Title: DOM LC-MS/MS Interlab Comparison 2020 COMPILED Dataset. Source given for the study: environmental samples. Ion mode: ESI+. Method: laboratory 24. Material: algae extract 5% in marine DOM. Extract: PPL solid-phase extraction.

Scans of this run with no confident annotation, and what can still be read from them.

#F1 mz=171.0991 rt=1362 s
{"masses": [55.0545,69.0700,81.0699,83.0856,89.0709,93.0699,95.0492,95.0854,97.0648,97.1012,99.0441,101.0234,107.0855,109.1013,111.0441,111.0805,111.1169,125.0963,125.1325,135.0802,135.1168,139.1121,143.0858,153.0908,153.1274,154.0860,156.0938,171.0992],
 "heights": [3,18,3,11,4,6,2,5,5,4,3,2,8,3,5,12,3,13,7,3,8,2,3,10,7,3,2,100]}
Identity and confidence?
Small ions: 111.0441 C6H7O2+, 99.0441 C5H7O2+, 97.0648 C6H9O+, 95.0492 C6H7O+.

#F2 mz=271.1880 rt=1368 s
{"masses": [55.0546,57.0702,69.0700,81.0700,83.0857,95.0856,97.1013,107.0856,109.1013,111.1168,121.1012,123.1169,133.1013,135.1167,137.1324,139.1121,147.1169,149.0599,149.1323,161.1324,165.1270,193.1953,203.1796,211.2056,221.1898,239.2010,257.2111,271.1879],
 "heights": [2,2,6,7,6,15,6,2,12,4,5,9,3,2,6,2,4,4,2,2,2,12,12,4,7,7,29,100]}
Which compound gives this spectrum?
Small ions: 69.0700 C5H9+, 57.0702 C4H9+, 55.0546 C4H7+.

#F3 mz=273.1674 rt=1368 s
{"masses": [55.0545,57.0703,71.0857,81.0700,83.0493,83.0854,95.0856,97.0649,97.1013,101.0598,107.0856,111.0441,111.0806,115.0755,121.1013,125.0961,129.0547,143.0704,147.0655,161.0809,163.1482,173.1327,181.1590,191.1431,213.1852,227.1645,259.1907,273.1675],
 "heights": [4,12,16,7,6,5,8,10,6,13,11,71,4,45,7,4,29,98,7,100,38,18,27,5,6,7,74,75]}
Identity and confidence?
Small ions: 173.1327 C13H17+, 163.1482 C12H19+, 121.1013 C9H13+, 107.0856 C8H11+, 97.1013 C7H13+, 95.0856 C7H11+, 81.0700 C6H9+, 71.0857 C5H11+, 57.0703 C4H9+.

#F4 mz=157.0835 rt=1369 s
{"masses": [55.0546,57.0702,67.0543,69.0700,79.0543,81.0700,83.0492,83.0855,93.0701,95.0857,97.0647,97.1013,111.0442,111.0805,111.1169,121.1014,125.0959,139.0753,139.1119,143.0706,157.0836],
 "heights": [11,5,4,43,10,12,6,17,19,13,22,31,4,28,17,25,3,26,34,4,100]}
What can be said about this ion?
Likely formula C6H14O3 ([M+Na]+, ion C6H14NaO3+).

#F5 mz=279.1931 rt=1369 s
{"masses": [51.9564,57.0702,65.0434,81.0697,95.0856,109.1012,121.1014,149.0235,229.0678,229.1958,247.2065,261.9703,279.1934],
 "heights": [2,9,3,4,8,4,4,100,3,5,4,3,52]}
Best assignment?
The ion is C15H28NaO3+. Another ion of the same compound would help confirm this.

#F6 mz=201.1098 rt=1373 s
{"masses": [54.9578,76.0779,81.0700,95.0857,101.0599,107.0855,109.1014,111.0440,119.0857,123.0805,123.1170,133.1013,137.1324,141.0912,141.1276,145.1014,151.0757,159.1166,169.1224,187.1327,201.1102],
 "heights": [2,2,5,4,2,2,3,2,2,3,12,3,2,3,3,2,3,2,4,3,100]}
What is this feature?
Best ion formula, uncertain: C8H18NaO4+. This spectrum alone may not be enough to confirm it.

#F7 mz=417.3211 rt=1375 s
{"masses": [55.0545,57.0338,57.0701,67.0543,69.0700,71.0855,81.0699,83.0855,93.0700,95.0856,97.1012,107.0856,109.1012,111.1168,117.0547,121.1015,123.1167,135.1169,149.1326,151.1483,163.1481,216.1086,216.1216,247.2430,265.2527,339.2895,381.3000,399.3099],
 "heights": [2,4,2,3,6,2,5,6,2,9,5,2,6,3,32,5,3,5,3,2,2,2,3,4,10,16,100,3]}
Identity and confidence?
Best ion formula, uncertain: C23H45O6+.
Annotated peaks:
- 381.3000 = C23H41O4+
- 339.2895 = C21H39O3+
- 265.2527 = C18H33O+
- 135.1169 = C10H15+
- 121.1015 = C9H13+
- 117.0547 = C5H9O3+
- 109.1012 = C8H13+
- 97.1012 = C7H13+
- 95.0856 = C7H11+
- 83.0855 = C6H11+
- 81.0699 = C6H9+
- 69.0700 = C5H9+
- 57.0338 = C3H5O+

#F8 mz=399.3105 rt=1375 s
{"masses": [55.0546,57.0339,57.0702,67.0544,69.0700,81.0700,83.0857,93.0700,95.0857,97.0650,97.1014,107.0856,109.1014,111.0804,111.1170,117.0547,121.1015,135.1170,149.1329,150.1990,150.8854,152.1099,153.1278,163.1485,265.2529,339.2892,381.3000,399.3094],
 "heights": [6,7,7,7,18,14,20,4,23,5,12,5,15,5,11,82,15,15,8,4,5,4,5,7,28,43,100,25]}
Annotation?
Best ion formula, uncertain: C23H43O5+.
Annotated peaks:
- 399.3094 = C23H43O5+ precursor
- 381.3000 = C23H41O4+
- 339.2892 = C21H39O3+
- 265.2529 = C18H33O+
- 163.1485 = C12H19+
- 153.1278 = C10H17O+
- 149.1329 = C11H17+
- 135.1170 = C10H15+
- 121.1015 = C9H13+
- 117.0547 = C5H9O3+
- 111.1170 = C8H15+
- 111.0804 = C7H11O+
- 109.1014 = C8H13+
- 107.0856 = C8H11+
- 97.1014 = C7H13+
- 97.0650 = C6H9O+
- 95.0857 = C7H11+
- 93.0700 = C7H9+
- 83.0857 = C6H11+
- 81.0700 = C6H9+
- 69.0700 = C5H9+
- 67.0544 = C5H7+
- 57.0702 = C4H9+
- 57.0339 = C3H5O+
- 55.0546 = C4H7+

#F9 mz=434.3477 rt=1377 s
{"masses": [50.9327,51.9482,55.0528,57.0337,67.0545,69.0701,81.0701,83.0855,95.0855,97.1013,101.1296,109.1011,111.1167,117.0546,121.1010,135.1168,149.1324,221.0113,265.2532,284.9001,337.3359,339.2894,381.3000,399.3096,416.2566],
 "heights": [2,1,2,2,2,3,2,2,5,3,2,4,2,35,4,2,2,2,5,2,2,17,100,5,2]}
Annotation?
Best ion formula, uncertain: C23H48NO6+.
Annotated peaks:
- 399.3096 = C23H43O5+
- 381.3000 = C23H41O4+
- 339.2894 = C21H39O3+
- 121.1010 = C9H13+
- 117.0546 = C5H9O3+
- 95.0855 = C7H11+

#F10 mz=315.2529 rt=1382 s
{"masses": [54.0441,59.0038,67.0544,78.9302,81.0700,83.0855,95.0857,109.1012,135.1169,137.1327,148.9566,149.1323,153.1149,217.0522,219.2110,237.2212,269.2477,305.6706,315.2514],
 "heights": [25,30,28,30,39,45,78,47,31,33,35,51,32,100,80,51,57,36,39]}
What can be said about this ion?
Likely formula C18H34O4 ([M+H]+, ion C18H35O4+).
Annotated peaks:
- 315.2514 = C18H35O4+ precursor
- 269.2477 = C17H33O2+
- 237.2212 = C16H29O+
- 219.2110 = C16H27+
- 149.1323 = C11H17+
- 137.1327 = C10H17+
- 135.1169 = C10H15+
- 109.1012 = C8H13+
- 95.0857 = C7H11+
- 83.0855 = C6H11+
- 81.0700 = C6H9+
- 67.0544 = C5H7+

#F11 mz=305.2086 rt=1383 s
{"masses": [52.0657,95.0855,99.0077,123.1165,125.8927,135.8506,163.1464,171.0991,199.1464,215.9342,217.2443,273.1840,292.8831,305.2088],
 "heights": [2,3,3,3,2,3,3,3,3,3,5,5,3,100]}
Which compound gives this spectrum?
The ion is C17H30NaO3+. Another ion of the same compound would help confirm this.

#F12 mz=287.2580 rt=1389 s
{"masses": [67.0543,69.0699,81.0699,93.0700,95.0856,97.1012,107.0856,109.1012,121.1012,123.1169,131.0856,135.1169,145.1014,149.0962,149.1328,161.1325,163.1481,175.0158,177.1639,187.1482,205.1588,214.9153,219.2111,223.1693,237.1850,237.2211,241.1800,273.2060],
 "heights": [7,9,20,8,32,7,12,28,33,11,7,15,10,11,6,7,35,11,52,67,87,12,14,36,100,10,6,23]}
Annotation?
Likely formula C17H34O3 ([M+H]+, ion C17H35O3+). Some main peaks are unassigned, so the spectrum may be mixed.

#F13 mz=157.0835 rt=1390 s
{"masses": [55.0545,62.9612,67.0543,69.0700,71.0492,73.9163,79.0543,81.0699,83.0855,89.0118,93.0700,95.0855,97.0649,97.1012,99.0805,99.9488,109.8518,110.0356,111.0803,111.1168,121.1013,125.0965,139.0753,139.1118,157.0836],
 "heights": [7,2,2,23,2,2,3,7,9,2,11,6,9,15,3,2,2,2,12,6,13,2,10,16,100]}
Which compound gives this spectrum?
Likely formula C6H14O3 ([M+Na]+, ion C6H14NaO3+).

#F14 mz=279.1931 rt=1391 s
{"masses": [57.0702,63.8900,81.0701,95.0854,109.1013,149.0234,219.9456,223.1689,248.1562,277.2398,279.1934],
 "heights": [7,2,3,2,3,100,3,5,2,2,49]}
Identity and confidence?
The ion is C15H28NaO3+. Another ion of the same compound would help confirm this.

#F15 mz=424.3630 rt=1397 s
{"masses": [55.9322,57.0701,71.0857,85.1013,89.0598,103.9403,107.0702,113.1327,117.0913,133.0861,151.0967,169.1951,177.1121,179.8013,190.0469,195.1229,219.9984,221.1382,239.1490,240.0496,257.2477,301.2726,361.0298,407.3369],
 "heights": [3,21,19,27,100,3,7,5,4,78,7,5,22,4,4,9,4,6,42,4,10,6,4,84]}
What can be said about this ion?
Likely Laureth-5, CCCCCCCCCCCCOCCOCCOCCOCCOCCO or a close isomer (C22H46O6, [M+NH4]+). Class: Organooxygen compounds.
Annotated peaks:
- 407.3369 = C22H47O6+
- 239.1490 = C10H23O6+
- 195.1229 = C8H19O5+
- 169.1951 = C12H25+
- 151.0967 = C6H15O4+
- 117.0913 = C6H13O2+
- 113.1327 = C8H17+
- 107.0702 = C4H11O3+
- 85.1013 = C6H13+
- 71.0857 = C5H11+
- 57.0701 = C4H9+
Ranked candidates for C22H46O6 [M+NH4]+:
- Laureth-5, CCCCCCCCCCCCOCCOCCOCCOCCOCCO, p=0.80
- none of these, p=0.20
